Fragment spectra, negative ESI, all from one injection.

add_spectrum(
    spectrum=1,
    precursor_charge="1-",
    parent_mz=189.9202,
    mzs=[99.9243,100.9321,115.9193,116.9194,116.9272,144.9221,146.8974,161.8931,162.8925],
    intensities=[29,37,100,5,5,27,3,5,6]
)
Reads as inorganic or metal-containing ion. Retention 14.8 min. Energy setting: 21.5.

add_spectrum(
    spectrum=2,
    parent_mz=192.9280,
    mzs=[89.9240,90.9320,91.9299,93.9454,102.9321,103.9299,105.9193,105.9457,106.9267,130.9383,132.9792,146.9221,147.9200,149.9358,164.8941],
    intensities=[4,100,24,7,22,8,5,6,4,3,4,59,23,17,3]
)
Reads as inorganic or metal-containing ion. Retention 14.7 min. Energy setting: 21.5.

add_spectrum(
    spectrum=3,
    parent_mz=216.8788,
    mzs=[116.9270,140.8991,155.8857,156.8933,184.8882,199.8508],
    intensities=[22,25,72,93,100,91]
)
Reads as inorganic or metal-containing ion. The spectrum may be mixed. Retention 14.8 min. Energy setting: 21.5.

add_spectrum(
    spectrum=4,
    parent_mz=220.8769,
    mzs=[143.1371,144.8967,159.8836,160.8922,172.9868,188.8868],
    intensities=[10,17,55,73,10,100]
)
Reads as inorganic or metal-containing ion. Retention 14.8 min. Energy setting: 21.5.

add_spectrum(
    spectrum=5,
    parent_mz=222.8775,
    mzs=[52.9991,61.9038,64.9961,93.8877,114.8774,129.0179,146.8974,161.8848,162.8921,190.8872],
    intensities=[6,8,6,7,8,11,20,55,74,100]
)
Reads as inorganic or metal-containing ion. Retention 14.8 min. Energy setting: 21.5.

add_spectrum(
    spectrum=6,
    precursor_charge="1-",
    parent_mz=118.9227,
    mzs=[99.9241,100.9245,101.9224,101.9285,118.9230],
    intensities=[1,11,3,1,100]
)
Reads as inorganic or metal-containing ion. The spectrum may be mixed. Retention 14.8 min. Energy setting: 21.5.

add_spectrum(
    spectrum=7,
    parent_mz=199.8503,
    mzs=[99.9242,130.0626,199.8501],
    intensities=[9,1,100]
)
Reads as inorganic or metal-containing ion. This scan alone may not settle the call. Retention 14.8 min. Energy setting: 21.5.

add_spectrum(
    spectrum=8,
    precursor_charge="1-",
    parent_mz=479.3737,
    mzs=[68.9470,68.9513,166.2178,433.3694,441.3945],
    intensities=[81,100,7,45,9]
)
Composition C29H51O5-; not identified further. This scan alone may not settle the call. Some main peaks are unassigned, so the spectrum may be mixed. Retention 14.8 min. Energy setting: 21.5.

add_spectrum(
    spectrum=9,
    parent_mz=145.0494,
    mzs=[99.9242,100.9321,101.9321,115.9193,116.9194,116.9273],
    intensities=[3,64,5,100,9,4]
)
Reads as inorganic or metal-containing ion. The spectrum may be mixed. Retention 14.7 min. Energy setting: 21.5.

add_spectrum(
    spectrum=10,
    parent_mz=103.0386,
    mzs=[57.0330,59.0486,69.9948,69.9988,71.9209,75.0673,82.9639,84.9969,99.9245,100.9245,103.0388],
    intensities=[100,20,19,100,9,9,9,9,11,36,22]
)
Mass differences fit CH2O2 to 57.0330. No formula scored well. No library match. The spectrum may be mixed. Retention 14.7 min. Energy setting: 21.5.

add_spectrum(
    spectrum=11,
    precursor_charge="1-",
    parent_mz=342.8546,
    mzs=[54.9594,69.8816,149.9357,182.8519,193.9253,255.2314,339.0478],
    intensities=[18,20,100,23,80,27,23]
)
Reads as inorganic or metal-containing ion. Retention 14.7 min. Energy setting: 21.5.

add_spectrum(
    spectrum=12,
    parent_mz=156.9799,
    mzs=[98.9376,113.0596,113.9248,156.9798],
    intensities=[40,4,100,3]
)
Reads as inorganic or metal-containing ion. Retention 14.8 min. Energy setting: 21.5.

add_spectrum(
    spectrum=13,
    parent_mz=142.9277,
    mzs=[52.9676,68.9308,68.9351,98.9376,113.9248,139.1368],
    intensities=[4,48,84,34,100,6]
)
Reads as inorganic or metal-containing ion. This scan alone may not settle the call. Retention 14.8 min. Energy setting: 21.5.

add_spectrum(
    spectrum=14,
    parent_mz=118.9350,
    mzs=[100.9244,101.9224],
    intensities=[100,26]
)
Reads as inorganic or metal-containing ion. This scan alone may not settle the call. The spectrum may be mixed. Retention 14.8 min. Energy setting: 21.5.

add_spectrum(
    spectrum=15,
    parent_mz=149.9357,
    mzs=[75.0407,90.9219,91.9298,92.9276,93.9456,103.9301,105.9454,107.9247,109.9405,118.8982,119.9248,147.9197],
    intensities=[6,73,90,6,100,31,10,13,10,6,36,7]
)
Reads as inorganic or metal-containing ion. Retention 14.8 min. Energy setting: 21.5.

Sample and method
Sample origin: Solanum lycopersicum
Instrument: Thermo Q Exactive Plus Orbitrap
Preparation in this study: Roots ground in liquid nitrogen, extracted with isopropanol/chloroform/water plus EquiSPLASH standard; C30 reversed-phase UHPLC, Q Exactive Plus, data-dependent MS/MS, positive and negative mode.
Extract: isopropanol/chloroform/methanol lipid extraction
Material: roots
Treatment: control (no waterlogging)
Strain: Moneymaker
Method: C30 reversed phase, negative mode
Title: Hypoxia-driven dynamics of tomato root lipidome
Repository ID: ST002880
